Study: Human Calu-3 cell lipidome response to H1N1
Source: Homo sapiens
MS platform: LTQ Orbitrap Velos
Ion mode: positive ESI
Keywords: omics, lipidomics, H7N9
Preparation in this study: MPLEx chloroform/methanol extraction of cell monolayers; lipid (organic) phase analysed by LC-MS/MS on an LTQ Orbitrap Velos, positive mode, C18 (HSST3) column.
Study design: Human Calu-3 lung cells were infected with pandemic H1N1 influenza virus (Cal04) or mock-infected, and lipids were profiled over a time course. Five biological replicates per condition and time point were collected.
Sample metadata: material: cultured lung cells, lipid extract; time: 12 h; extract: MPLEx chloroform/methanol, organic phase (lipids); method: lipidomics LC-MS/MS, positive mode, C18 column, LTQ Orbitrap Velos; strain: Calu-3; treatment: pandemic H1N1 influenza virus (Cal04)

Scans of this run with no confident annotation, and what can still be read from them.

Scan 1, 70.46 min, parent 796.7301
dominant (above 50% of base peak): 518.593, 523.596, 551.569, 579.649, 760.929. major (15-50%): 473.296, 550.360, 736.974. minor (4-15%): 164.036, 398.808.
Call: The ion is C49H98NO6+. A better scan would help confirm this.

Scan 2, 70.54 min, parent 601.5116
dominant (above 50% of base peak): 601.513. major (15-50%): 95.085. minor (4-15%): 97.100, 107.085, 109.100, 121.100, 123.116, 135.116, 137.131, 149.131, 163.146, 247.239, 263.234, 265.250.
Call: Ion C39H69O4+, likely [M+H-H2O]+ of C39H70O5; structure open. Estimated probability 0.85.
Peaks:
m/z 95.085 C7H11+
m/z 97.100 C7H13+
m/z 107.085 C8H11+
m/z 109.100 C8H13+
m/z 121.100 C9H13+
m/z 123.116 C9H15+
m/z 135.116 C10H15+
m/z 137.131 C10H17+
m/z 149.131 C11H17+
m/z 163.146 C12H19+
m/z 247.239 C18H31+
m/z 263.234 C18H31O+
m/z 265.250 C18H33O+
m/z 601.513 precursor

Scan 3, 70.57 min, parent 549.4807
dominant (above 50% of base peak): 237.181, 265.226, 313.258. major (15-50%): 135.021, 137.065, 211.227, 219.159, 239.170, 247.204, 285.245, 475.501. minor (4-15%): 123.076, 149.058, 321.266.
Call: The ion is C35H65O4+. A better scan would help confirm this. Much of the strong signal is not assigned to this ion.

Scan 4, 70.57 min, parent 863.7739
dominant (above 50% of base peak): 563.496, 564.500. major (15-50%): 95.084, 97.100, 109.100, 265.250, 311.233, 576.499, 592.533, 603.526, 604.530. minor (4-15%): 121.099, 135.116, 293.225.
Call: Small ions: 135.116 C10H15+, 109.100 C8H13+, 97.100 C7H13+, 95.084 C7H11+.

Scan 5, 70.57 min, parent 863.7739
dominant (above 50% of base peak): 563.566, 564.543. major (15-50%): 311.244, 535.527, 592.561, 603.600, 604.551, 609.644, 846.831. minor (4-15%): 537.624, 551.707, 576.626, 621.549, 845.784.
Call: Ion formula probably C53H103N2O6+. This ion alone may not settle the call.

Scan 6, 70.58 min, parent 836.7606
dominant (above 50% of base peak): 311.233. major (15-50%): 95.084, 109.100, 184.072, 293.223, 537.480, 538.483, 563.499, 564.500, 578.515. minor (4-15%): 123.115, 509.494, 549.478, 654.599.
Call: Ion C52H102NO6+, likely [M+NH4]+ of C52H98O6; structure open. A better scan would help confirm this. Estimated probability 0.86.
Peaks:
m/z 95.084 C7H11+
m/z 109.100 C8H13+
m/z 123.115 C9H15+
m/z 184.072 C9H12O4+•
m/z 293.223 C22H29+
m/z 311.233 C22H31O+
m/z 563.499 C36H67O4+

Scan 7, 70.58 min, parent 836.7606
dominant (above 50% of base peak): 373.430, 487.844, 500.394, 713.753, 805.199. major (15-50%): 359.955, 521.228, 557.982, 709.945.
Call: Ion formula probably C52H102NO6+. A better scan would help confirm this.

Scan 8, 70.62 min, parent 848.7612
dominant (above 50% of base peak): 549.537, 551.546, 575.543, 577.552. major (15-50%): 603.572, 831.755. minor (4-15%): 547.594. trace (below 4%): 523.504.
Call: The ion is C53H102NO6+. A better scan would help confirm this.

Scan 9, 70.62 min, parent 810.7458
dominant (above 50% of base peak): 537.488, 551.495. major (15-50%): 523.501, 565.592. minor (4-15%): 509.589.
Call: The ion is C50H100NO6+.

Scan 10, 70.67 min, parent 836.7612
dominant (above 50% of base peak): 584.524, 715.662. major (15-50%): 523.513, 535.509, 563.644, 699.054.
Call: The ion is C52H102NO6+. A better scan would help confirm this.

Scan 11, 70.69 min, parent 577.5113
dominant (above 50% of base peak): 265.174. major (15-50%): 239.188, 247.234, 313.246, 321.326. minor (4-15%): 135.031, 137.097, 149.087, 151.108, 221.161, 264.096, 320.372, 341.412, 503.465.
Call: The ion is C37H69O4+. A better scan would help confirm this.

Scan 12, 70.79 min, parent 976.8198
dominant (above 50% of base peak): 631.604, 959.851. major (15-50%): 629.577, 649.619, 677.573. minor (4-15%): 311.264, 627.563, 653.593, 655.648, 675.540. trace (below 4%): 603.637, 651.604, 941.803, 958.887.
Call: The ion is C63H110NO6+. A better scan would help confirm this.

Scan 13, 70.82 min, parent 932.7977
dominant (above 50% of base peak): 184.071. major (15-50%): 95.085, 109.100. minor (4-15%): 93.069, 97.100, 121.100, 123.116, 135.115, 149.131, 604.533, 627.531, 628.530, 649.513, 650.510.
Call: Small ions: 149.131 C11H17+, 135.115 C10H15+, 123.116 C9H15+, 121.100 C9H13+, 109.100 C8H13+, 97.100 C7H13+, 95.085 C7H11+, 93.069 C7H9+.

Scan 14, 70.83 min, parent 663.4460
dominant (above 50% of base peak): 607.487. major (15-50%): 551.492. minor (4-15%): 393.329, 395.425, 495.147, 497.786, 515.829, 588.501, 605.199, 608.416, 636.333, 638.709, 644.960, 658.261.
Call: The ion is C42H64O4P+. A better scan would help confirm this.

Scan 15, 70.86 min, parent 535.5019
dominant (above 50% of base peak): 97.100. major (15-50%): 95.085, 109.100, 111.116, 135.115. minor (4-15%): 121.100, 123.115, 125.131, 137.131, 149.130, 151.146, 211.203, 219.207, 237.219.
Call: Ion formula probably C35H67O3+. Estimated probability 0.58.
Peaks:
m/z 95.085 C7H11+
m/z 97.100 C7H13+
m/z 109.100 C8H13+
m/z 111.116 C8H15+
m/z 121.100 C9H13+
m/z 123.115 C9H15+
m/z 125.131 C9H17+
m/z 135.115 C10H15+
m/z 137.131 C10H17+
m/z 149.130 C11H17+
m/z 151.146 C11H19+
m/z 211.203 C14H27O+
m/z 237.219 C16H29O+

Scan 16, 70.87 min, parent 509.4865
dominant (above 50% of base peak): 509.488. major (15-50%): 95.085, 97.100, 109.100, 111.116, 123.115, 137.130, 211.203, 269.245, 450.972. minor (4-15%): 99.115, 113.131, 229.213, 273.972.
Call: Small ions: 123.115 C9H15+, 113.131 C8H17+, 111.116 C8H15+, 109.100 C8H13+, 99.115 C7H15+, 97.100 C7H13+, 95.085 C7H11+. Candidate ion formulas, none certain: C33H65O3+, score 0.32.

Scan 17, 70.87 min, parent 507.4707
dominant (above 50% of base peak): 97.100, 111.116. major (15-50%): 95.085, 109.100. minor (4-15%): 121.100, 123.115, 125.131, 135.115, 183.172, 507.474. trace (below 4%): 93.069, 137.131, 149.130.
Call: Small ions: 135.115 C10H15+, 125.131 C9H17+, 123.115 C9H15+, 121.100 C9H13+, 111.116 C8H15+, 109.100 C8H13+, 97.100 C7H13+, 95.085 C7H11+.

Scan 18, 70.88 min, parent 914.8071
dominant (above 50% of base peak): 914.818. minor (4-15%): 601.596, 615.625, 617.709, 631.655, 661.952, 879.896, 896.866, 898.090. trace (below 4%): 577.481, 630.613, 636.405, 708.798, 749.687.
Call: Ion formula probably C58H108NO6+.

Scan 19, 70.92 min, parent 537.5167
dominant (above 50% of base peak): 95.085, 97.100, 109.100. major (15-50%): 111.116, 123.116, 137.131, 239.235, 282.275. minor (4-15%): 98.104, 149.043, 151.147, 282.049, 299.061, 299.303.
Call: Small ions: 149.043 C5H9O5+, 137.131 C10H17+, 123.116 C9H15+, 111.116 C8H15+, 109.100 C8H13+, 97.100 C7H13+, 95.085 C7H11+.

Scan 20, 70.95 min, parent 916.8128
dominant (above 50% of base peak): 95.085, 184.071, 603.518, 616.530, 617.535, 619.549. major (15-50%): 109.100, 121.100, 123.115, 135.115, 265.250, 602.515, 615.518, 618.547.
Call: Small ions: 135.115 C10H15+, 123.115 C9H15+, 121.100 C9H13+, 109.100 C8H13+, 95.085 C7H11+.

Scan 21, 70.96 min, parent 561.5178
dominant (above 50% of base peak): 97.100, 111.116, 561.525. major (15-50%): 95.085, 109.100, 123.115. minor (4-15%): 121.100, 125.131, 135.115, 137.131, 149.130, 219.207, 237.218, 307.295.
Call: Candidate ion formulas, none certain: C37H69O3+, score 0.58. Assuming C37H69O3+: peaks explained: 307.295 C21H39O+, 237.218 C16H29O+, 219.207 C16H27+, 149.130 C11H17+, 137.131 C10H17+, 135.115 C10H15+, 125.131 C9H17+, 123.115 C9H15+, 121.100 C9H13+, 111.116 C8H15+, 109.100 C8H13+, 97.100 C7H13+, 95.085 C7H11+.

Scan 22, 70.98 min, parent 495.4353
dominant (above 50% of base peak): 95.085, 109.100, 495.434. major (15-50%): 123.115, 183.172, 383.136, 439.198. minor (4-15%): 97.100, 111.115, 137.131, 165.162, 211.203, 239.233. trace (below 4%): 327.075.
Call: Ion formula probably C31H59O4+.
Peaks:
m/z 95.085 C7H11+
m/z 97.100 C7H13+
m/z 109.100 C8H13+
m/z 111.115 C8H15+
m/z 123.115 C9H15+
m/z 137.131 C10H17+
m/z 165.162 C12H21+
m/z 183.172 C12H23O+
m/z 211.203 C14H27O+
m/z 495.434 precursor

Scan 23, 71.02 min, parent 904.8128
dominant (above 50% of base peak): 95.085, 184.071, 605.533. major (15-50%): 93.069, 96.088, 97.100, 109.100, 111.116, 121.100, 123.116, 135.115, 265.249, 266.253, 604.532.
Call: Small ions: 135.115 C10H15+, 123.116 C9H15+, 121.100 C9H13+, 111.116 C8H15+, 109.100 C8H13+, 97.100 C7H13+, 95.085 C7H11+, 93.069 C7H9+.

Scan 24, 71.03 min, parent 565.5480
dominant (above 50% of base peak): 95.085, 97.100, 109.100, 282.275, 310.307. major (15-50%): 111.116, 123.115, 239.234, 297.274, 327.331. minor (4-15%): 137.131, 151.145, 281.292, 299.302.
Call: Small ions: 137.131 C10H17+, 123.115 C9H15+, 111.116 C8H15+, 109.100 C8H13+, 97.100 C7H13+, 95.085 C7H11+.

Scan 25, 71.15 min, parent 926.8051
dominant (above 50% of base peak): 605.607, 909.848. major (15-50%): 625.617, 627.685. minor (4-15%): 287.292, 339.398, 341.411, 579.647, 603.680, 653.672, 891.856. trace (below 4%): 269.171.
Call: Ion formula probably C59H108NO6+.

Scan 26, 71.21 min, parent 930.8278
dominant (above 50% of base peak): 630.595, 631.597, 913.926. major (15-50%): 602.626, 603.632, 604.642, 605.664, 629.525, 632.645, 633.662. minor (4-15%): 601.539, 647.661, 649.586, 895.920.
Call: Ion formula probably C59H110NO6+. What was isolated is the M+2 isotope of that ion.

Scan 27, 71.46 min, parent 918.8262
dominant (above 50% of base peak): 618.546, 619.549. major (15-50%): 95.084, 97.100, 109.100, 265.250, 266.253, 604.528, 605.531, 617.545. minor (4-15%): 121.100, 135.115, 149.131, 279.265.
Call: Small ions: 135.115 C10H15+, 121.100 C9H13+, 109.100 C8H13+, 97.100 C7H13+, 95.084 C7H11+.

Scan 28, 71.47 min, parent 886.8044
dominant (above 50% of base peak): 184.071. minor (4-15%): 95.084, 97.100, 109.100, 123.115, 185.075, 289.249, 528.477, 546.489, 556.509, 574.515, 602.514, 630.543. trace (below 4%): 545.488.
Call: Small ions: 109.100 C8H13+, 97.100 C7H13+, 95.084 C7H11+.

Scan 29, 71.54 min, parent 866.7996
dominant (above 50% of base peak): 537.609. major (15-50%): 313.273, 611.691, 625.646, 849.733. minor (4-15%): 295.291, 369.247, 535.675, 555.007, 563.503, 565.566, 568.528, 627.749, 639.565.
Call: The ion is C54H106NO6+. What was isolated is the M+2 isotope of that ion.
